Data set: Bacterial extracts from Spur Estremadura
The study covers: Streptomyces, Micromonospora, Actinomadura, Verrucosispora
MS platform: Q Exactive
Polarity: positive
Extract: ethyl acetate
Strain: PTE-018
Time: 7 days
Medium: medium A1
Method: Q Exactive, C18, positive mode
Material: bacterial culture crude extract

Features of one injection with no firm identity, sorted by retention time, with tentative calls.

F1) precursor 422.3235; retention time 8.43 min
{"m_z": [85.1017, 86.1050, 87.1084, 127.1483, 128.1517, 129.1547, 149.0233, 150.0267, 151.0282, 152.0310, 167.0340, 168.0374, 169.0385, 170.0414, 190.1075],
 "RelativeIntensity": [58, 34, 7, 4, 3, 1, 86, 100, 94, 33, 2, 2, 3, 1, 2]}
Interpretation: By mass alone: 149.0233 C8H5O3+, 85.1017 C6H13+.

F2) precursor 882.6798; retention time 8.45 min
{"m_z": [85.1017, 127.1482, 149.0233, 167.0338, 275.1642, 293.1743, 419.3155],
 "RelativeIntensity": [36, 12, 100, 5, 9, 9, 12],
 "ann": ["C6H13+", "C9H19+", "C8H5O3+", "C8H7O4+", "C17H23O3+", "", "C26H43O4+"]}
Interpretation: Ion formula probably C54H92NO8+. Another ion of the same compound would help confirm this. Estimated probability 0.67.

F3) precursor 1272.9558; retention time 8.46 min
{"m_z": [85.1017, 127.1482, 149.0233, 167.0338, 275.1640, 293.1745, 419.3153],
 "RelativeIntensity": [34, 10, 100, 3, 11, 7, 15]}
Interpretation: By mass alone: 149.0233 C8H5O3+, 127.1482 C9H19+, 85.1017 C6H13+.

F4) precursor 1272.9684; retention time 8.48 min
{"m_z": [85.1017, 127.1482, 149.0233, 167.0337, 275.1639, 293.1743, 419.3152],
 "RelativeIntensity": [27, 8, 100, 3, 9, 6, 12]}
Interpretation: By mass alone: 149.0233 C8H5O3+, 127.1482 C9H19+, 85.1017 C6H13+.

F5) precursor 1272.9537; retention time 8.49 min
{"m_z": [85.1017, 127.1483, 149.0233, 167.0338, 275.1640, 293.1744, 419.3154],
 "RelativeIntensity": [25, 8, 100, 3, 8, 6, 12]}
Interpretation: By mass alone: 149.0233 C8H5O3+, 127.1483 C9H19+, 85.1017 C6H13+.

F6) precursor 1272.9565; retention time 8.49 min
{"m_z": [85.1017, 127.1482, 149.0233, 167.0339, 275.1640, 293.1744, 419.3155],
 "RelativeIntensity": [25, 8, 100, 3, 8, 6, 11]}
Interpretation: By mass alone: 149.0233 C8H5O3+, 127.1482 C9H19+, 85.1017 C6H13+.

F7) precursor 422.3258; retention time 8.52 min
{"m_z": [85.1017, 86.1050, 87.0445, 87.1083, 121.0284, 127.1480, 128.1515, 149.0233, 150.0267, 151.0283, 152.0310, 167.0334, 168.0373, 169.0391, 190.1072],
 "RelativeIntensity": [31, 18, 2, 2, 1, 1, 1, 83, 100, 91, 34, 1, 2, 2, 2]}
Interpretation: By mass alone: 149.0233 C8H5O3+, 85.1017 C6H13+.

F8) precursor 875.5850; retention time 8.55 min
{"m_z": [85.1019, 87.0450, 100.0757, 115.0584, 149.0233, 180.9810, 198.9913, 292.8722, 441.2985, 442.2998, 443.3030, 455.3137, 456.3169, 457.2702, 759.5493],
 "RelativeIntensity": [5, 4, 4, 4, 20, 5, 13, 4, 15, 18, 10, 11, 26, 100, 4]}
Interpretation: By mass alone: 149.0233 C8H5O3+, 85.1019 C6H13+.
